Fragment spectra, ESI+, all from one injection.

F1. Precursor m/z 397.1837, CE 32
(309.1669, 3090) [C15H26NaO5+] (300.9912, 5942) (267.1210, 10000) (221.1134, 2306) [C11H18NaO3+] (213.1172, 9054) (209.0778, 7616) [C9H14NaO4+] (207.0983, 6729) [C10H16NaO3+] (195.0994, 2891) [C9H16NaO3+] (137.0963, 2775) [C9H13O+] (137.0573, 7012) [C6H10NaO2+] (123.1166, 2624) (123.0802, 7384) (123.0414, 7047) [C5H8NaO2+] (121.0620, 2465) [C6H10NaO+] (113.0596, 3387) [C6H9O2+] (111.0798, 2607) [C7H11O+] (111.0437, 2577) [C6H7O2+] (109.1010, 5496) [C8H13+] (109.0643, 2013) [C7H9O+] (107.0853, 2213) [C8H11+] (99.0437, 3890) [C5H7O2+] (97.0647, 5753) [C6H9O+] (95.0852, 4413) [C7H11+] (85.0285, 1904) [C4H5O2+] (81.0698, 3308) [C6H9+] (69.0698, 3290) [C5H9+] (67.0546, 2168) [C5H7+] (61.0561, 1866).
C18H30NaO8+; most likely C18H30O8 as [M+Na]+. No structure assigned. This scan alone may not settle the call. (p = 0.86) The spectrum may be mixed. Observed at 1.0 min.

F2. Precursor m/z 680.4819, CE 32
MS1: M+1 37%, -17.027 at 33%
(664.4549, 715) (663.4543, 10000) [C42H64O4P+] (607.3928, 3013) [C38H56O4P+] (551.3264, 5146) [C34H48O4P+] (495.2633, 6890) [C30H40O4P+] (439.2018, 2600) [C26H32O4P+] (383.1397, 4131) [C22H24O4P+] (327.0782, 4204) (300.9913, 679) (217.2350, 628) (217.2155, 742) (133.0855, 537) (123.0798, 504) (113.0594, 612) (109.0646, 523) [C7H9O+] (103.8988, 462) (101.0599, 504) (99.0437, 675) (97.0646, 1038) [C6H9O+] (95.0858, 473) [C7H11+] (89.0593, 834) (70.0649, 703) (57.0699, 1831) [C4H9+] (50.9173, 385).
Likely Tris(2,4-di-tert-butylphenyl)phosphate, CC(C)(C)c1ccc(OP(=O)(Oc2ccc(C(C)(C)C)cc2C(C)(C)C)Oc2ccc(C(C)(C)C)cc2C(C)(C)C)c(C(C)(C)C)c1 or a close isomer (C42H63O4P, [M+NH4]+). (p = 0.89). Observed at 1.1 min.
Ranked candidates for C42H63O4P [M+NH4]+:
- Tris(2,4-di-tert-butylphenyl)phosphate, CC(C)(C)c1ccc(OP(=O)(Oc2ccc(C(C)(C)C)cc2C(C)(C)C)Oc2ccc(C(C)(C)C)cc2C(C)(C)C)c(C(C)(C)C)c1 (0.41)
- something else (0.59)

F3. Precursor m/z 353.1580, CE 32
(353.1544, 10000) [C16H26NaO7+ precursor] (335.2586, 889) (301.0022, 1858) (293.1733, 1102) (265.1399, 1854) [C13H22NaO4+] (223.0936, 1323) [C10H16NaO4+] (209.1167, 852) [C12H17O3+] (209.0782, 1296) [C9H14NaO4+] (181.0831, 956) [C8H14NaO3+] (151.1485, 988) [C11H19+] (141.0903, 914) [C8H13O2+] (139.0751, 878) [C8H11O2+] (137.1313, 842) [C10H17+] (137.0962, 1254) [C9H13O+] (137.0575, 1356) [C6H10NaO2+] (123.1164, 1127) (123.0801, 4209) (123.0417, 1003) [C5H8NaO2+] (121.1008, 1398) (109.1012, 2678) [C8H13+] (109.0642, 866) [C7H9O+] (107.0852, 966) [C8H11+] (97.0646, 1549) [C6H9O+] (95.0856, 2395) [C7H11+] (83.0853, 1016) [C6H11+] (81.0698, 1750) [C6H9+] (69.0698, 2109) [C5H9+] (67.0542, 948) [C5H7+].
C16H26NaO7+; most likely C16H26O7 as [M+Na]+. No structure assigned. Another ion of the same compound would help confirm this. (p = 0.90) The spectrum may be mixed. Observed at 1.1 min.

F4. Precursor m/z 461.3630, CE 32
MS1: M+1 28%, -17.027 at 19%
(370.7952, 655) (217.2171, 770) [C13H29O2+] (157.0876, 768) (149.0229, 5317) [C8H5O3+] (141.1639, 999) [C10H21+] (123.0804, 2250) (123.0415, 669) (115.0748, 696) [C6H11O2+] (113.0595, 1425) [C6H9O2+] (109.1009, 779) [C8H13+] (101.0598, 612) [C5H9O2+] (99.1166, 1663) [C7H15+] (99.0440, 2079) [C5H7O2+] (97.0645, 3337) [C6H9O+] (95.0855, 1339) [C7H11+] (86.9781, 644) (85.1011, 10000) [C6H13+] (71.0854, 6162) [C5H11+] (69.0699, 770) [C5H9+] (67.0541, 734) [C5H7+] (64.8920, 546) (57.0700, 6982) [C4H9+].
[M+H]+ of C29H48O4; a weak lead is CC(C)CCCCCCCCOC(=O)c1ccccc1C(=O)OCCCCCCCC(C)C or something close to it. (p = 0.50). Observed at 1.1 min.
Ranked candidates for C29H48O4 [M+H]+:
- CC(C)CCCCCCCCOC(=O)c1ccccc1C(=O)OCCCCCCCC(C)C (0.08)
- 1-O-decyl 2-O-undecyl benzene-1,2-dicarboxylate, CCCCCCCCCCCOC(=O)c1ccccc1C(=O)OCCCCCCCCCC (0.08)
- CC(C)CCCCCCCCCCOC(=O)c1ccccc1C(=O)OCCCCCC(C)C (0.05)
- 1-O-decyl 2-O-(9-methyldecyl) benzene-1,2-dicarboxylate, CCCCCCCCCCOC(=O)c1ccccc1C(=O)OCCCCCCCCC(C)C (0.04)
- 2-O-(8-methylnonyl) 1-O-undecyl benzene-1,2-dicarboxylate, CCCCCCCCCCCOC(=O)c1ccccc1C(=O)OCCCCCCCC(C)C (0.03)
- something else (0.72)

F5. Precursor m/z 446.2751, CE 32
(217.2310, 547) (169.0860, 906) [C9H13O3+] (150.0263, 1659) (149.0230, 6113) [C8H5O3+] (142.1667, 596) (141.1637, 1024) [C10H21+] (137.0957, 573) [C9H13O+] (123.0802, 1172) (115.0750, 1998) [C6H11O2+] (113.0594, 1464) [C6H9O2+] (111.0805, 946) [C7H11O+] (109.0646, 1154) [C7H9O+] (101.0598, 922) [C5H9O2+] (99.1169, 1184) [C7H15+] (99.0440, 1530) [C5H7O2+] (97.0646, 2881) [C6H9O+] (95.0854, 872) [C7H11+] (86.1045, 2144) (85.1010, 10000) [C6H13+] (85.0644, 638) [C5H9O+] (83.0852, 569) [C6H11+] (72.0888, 2083) (71.0854, 9580) [C5H11+] (69.0699, 800) [C5H9+] (58.0734, 933) (57.0700, 7119) [C4H9+] (57.0337, 560) [C3H5O+] (55.0544, 622) [C4H7+].
Ion formula probably C22H40NO8+. This spectrum alone may not be enough to confirm it. (p = 0.74) The spectrum may be mixed. Observed at 1.1 min.

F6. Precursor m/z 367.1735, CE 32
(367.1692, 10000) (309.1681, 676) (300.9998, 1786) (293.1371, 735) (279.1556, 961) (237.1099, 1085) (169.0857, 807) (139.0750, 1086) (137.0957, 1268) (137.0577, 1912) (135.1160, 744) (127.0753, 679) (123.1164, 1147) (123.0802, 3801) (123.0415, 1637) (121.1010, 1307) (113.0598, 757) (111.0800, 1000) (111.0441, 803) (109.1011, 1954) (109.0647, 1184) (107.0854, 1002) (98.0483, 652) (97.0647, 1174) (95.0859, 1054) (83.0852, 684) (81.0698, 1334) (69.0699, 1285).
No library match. Candidate ion formulas, none certain: C17H28NaO7+ (94% of fragment height). Fragments with one fitting formula: 135.1160 C10H15+, 111.0441 C6H7O2+, 109.1011 C8H13+, 107.0854 C8H11+, 95.0859 C7H11+, 83.0852 C6H11+, 81.0698 C6H9+, 69.0699 C5H9+. The spectrum may be mixed. Observed at 1.2 min.

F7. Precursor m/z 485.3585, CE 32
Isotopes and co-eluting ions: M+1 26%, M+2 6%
(485.3573, 10000) [C26H49N2O6+ precursor] (385.2669, 226) (302.1959, 693) [C15H28NO5+ (*OC(=O)CCC(=O)OC1CC(C)(C)N(CCO)C(C)(C)C1)] (300.9881, 180) (202.1068, 194) (184.1691, 1226) [C11H22NO+ (*C1CC(C)(C)N(CCO)C(C)(C)C1)] (128.1068, 369) [C7H14NO+] (123.1165, 527) (102.0912, 5703) [C5H12NO+] (84.0807, 547) [C5H10N+ tetrahydropyridinium (piperidine type)] (81.0696, 248) [C6H9+] (70.0650, 167) (53.9265, 273).
Likely CC1(C)CC(OC(=O)CCC(=O)OC2CC(C)(C)N(CCO)C(C)(C)C2)CC(C)(C)N1CCO (C26H48N2O6, [M+H]+). Class: Piperidines. (p = 0.71). Observed at 1.2 min.
Ranked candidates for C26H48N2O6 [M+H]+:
- CC1(C)CC(OC(=O)CCC(=O)OC2CC(C)(C)N(CCO)C(C)(C)C2)CC(C)(C)N1CCO (0.71)
- CCON1C(C)(C)CC(OC(=O)CCC(=O)OC2CC(C)(C)N(OCC)C(C)(C)C2)CC1(C)C (0.04)
- something else (0.25)

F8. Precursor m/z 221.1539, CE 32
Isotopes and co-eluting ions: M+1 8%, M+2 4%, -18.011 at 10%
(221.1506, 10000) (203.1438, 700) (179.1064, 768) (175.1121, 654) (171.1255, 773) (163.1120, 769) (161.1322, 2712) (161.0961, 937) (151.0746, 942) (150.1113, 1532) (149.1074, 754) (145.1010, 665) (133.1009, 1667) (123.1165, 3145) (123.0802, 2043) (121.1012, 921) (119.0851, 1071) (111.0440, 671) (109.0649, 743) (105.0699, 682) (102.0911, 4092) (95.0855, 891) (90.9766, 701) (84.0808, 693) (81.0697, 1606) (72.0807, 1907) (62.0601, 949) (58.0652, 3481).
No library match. No confident formula. Precursor loses H2O to 203.1438, C3H6 to 179.1064, C2H6O to 175.1121, C2H4O2 to 161.1322. Fragments with one fitting formula: 163.1120 C11H15O+, 161.1322 C12H17+, 145.1010 C11H13+, 133.1009 C10H13+, 119.0851 C9H11+, 109.0649 C7H9O+, 105.0699 C8H9+, 95.0855 C7H11+, 84.0808 C5H10N+, 81.0697 C6H9+, 72.0807 C4H10N+, 58.0652 C3H8N+. Observed at 1.3 min.

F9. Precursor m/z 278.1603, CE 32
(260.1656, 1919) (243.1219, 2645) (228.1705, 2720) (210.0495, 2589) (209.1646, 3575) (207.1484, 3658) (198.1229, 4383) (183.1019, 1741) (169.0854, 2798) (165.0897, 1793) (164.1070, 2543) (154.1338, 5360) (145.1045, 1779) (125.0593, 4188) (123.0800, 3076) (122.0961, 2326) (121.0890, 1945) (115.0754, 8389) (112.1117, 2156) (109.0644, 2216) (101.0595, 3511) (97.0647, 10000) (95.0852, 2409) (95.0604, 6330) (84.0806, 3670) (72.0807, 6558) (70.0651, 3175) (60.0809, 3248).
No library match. Candidate ion formulas, none certain: C12H24NO6+ (65% of fragment height). Fragments with one fitting formula: 112.1117 C7H14N+, 95.0852 C7H11+, 95.0604 C5H7N2+, 84.0806 C5H10N+, 72.0807 C4H10N+, 70.0651 C4H8N+, 60.0809 C3H10N+. The spectrum may be mixed. Observed at 1.3 min.

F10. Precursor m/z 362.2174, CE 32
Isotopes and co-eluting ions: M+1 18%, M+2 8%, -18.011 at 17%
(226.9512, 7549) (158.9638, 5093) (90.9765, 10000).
Ion formula probably C17H32NO7+. This scan alone may not settle the call. Some main peaks are unassigned, so the spectrum may be mixed. Observed at 1.3 min.

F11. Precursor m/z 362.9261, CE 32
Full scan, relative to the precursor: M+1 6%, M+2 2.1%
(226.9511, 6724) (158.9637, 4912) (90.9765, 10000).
Reads as inorganic or metal-containing ion. (p = 0.80). Observed at 1.3 min.

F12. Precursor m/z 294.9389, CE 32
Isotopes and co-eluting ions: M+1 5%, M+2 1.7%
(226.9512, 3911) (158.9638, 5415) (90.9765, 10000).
Reads as inorganic or metal-containing ion. (p = 0.80). Observed at 1.3 min.

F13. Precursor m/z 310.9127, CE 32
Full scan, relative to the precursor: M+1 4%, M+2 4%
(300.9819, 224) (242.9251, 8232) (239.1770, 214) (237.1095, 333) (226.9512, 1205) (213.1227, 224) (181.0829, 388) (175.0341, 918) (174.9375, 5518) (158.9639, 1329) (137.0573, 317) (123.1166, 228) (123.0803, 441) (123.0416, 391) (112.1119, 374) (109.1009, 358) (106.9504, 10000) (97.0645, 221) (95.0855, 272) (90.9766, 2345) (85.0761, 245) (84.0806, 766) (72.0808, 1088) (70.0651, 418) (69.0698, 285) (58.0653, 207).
Reads as inorganic or metal-containing ion. (p = 0.80). Observed at 1.3 min.

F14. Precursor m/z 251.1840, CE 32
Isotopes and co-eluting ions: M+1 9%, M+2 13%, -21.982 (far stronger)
(251.1838, 10000) [C11H24N4NaO+ precursor] (233.1524, 89) (233.1155, 85) (223.1906, 95) (214.9589, 107) (206.1651, 71) (193.0830, 93) (191.1420, 79) (167.1538, 122) [C10H19N2+] (165.1386, 154) [C10H17N2+] (163.1235, 74) [C10H15N2+] (137.0455, 427) (134.1170, 141) (125.0594, 88) (123.0801, 252) (121.1010, 83) (114.8928, 193) (112.1119, 83) [C7H14N+] (111.0439, 91) (110.0962, 93) [C7H12N+] (109.1013, 70) [C8H13+] (98.0961, 100) [C6H12N+] (96.0806, 70) [C6H10N+] (95.0853, 76) [C7H11+] (84.0808, 573) [C5H10N+] (81.0697, 72) [C6H9+] (72.0806, 103) [C4H10N+] (58.0651, 86) [C3H8N+].
C11H24N4NaO+; most likely C11H24N4O as [M+Na]+. No structure assigned. Another ion of the same compound would help confirm this. (p = 0.86). Observed at 1.3 min.

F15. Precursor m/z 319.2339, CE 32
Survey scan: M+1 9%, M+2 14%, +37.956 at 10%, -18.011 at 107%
(319.2345, 7822) [C14H31N4O4+ precursor] (219.1494, 218) (187.1437, 10000) [C9H19N2O2+] (155.1177, 343) (116.0704, 7056) [C5H10NO2+] (112.1119, 215) (88.0392, 2375) [C3H6NO2+] (84.0808, 462) [C5H10N+] (82.0650, 211) (72.0806, 335).
C14H31N4O4+; most likely C14H30N4O4 as [M+H]+. No structure assigned. (p = 0.71). Observed at 1.3 min.
Ranked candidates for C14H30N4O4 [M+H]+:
- COC(=O)NCCCNCCCCNCCCNC(=O)OC (in silico) (0.12)
- something else (0.88)

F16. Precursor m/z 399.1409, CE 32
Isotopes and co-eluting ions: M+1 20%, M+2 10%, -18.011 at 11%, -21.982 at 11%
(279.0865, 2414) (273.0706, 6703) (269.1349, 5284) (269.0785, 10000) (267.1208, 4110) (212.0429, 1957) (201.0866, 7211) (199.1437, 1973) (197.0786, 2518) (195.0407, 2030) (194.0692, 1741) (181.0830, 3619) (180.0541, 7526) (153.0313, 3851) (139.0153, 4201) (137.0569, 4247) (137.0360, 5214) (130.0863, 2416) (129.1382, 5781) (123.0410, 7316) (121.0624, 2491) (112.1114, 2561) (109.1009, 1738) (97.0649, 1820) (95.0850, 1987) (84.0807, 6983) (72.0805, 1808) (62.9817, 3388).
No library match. No confident formula. Fragments with one fitting formula: 130.0863 C6H12NO2+, 129.1382 C7H17N2+, 112.1114 C7H14N+, 109.1009 C8H13+, 95.0850 C7H11+, 84.0807 C5H10N+, 72.0805 C4H10N+. Observed at 1.3 min.

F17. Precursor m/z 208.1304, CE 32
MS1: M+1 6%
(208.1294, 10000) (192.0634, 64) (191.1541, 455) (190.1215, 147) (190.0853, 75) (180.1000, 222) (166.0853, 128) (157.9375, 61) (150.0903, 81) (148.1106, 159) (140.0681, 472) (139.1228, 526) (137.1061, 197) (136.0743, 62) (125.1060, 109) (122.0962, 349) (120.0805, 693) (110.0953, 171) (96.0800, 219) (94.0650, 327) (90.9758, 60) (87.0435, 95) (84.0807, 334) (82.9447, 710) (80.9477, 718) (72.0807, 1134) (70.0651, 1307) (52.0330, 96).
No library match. No confident formula. Precursor loses C5H8 to 140.0681. Fragments with one fitting formula: 139.1228 C8H15N2+, 96.0800 C6H10N+, 87.0435 C4H7O2+, 84.0807 C5H10N+, 72.0807 C4H10N+, 70.0651 C4H8N+. Observed at 1.3 min.

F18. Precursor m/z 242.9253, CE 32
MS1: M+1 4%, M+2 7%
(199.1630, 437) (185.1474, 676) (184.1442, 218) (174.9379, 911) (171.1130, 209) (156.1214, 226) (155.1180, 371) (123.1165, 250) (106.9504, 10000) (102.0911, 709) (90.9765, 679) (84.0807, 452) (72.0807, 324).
Reads as inorganic or metal-containing ion. (p = 0.80). Observed at 1.3 min.

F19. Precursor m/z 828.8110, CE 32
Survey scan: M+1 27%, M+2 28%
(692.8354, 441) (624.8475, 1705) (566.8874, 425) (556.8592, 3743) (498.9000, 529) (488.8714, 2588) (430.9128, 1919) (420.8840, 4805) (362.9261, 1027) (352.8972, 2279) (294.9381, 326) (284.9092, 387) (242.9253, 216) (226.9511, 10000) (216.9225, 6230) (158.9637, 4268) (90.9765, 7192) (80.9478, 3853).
Likely salt cluster ion: C11H11O22ClNa13+. (p = 0.81). Observed at 1.3 min.

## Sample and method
Species: Mus musculus
Mass spectrometer: Thermo Q Exactive HF hybrid Orbitrap
Material: liver
Medium: standard chow diet
Data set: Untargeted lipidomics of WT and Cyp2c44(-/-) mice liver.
